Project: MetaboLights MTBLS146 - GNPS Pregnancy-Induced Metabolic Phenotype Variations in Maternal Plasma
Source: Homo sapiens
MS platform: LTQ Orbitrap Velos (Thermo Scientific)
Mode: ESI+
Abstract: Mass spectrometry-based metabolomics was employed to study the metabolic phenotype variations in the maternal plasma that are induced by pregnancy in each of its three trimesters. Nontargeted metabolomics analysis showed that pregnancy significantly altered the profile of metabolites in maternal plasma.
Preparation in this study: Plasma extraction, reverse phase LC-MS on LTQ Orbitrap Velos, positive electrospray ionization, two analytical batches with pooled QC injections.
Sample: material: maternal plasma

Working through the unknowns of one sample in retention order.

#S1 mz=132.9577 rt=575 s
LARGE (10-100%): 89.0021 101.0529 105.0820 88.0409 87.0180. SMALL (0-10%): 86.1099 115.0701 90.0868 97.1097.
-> Likely inorganic or metal-containing ion. A better scan would help confirm this.

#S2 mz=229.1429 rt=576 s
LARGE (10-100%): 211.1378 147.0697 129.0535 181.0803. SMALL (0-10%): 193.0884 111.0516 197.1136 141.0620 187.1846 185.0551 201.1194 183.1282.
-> Tentative composition C12H21O4+. A better scan would help confirm this. Much of the strong signal is not assigned to this ion.

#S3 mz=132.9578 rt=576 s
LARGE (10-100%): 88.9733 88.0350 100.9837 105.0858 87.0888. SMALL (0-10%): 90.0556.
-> Likely inorganic or metal-containing ion. A better scan would help confirm this.

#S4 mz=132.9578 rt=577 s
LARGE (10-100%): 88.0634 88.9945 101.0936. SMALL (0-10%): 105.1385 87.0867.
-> Likely inorganic or metal-containing ion. A better scan would help confirm this.

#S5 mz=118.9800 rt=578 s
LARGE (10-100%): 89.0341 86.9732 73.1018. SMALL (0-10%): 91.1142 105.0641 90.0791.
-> Likely inorganic or metal-containing ion. A better scan would help confirm this.

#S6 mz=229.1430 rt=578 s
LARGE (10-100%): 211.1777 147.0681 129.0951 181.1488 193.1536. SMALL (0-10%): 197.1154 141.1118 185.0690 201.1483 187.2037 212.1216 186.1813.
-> Ion formula C12H21O4+; adduct and structure open. A better scan would help confirm this. Much of the strong signal is not assigned to this ion.

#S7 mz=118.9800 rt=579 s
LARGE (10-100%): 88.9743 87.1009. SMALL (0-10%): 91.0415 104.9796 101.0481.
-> Likely inorganic or metal-containing ion. A better scan would help confirm this.

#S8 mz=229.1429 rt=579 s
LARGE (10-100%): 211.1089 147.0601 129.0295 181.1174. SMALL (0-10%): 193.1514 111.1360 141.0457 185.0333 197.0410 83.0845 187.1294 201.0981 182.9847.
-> Ion formula C12H21O4+; adduct and structure open. A better scan would help confirm this. Much of the strong signal is not assigned to this ion.

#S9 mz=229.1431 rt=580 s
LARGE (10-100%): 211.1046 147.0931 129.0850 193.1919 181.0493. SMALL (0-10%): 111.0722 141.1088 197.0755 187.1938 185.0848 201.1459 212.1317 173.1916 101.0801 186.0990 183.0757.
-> Tentative composition C12H21O4+. A better scan would help confirm this. Much of the strong signal is not assigned to this ion.

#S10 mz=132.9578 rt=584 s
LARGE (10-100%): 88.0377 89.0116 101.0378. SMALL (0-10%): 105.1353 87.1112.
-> Likely inorganic or metal-containing ion. A better scan would help confirm this.

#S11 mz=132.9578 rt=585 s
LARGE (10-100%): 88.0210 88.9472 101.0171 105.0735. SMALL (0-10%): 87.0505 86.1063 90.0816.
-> Likely inorganic or metal-containing ion. A better scan would help confirm this.

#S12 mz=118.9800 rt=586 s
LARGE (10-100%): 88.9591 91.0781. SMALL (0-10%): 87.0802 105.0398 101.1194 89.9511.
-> Likely inorganic or metal-containing ion. A better scan would help confirm this.

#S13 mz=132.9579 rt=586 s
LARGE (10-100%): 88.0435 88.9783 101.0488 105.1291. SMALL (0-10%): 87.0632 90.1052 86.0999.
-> Likely inorganic or metal-containing ion. A better scan would help confirm this.

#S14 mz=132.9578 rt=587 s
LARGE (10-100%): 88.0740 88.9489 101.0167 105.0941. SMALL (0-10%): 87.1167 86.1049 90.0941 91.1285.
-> Likely inorganic or metal-containing ion. A better scan would help confirm this.

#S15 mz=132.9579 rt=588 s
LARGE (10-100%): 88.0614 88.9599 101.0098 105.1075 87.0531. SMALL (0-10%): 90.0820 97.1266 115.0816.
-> Likely inorganic or metal-containing ion. A better scan would help confirm this.

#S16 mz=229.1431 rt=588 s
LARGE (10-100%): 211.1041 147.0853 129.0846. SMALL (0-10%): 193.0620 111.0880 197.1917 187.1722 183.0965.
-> Tentative composition C12H21O4+. A better scan would help confirm this. Much of the strong signal is not assigned to this ion.
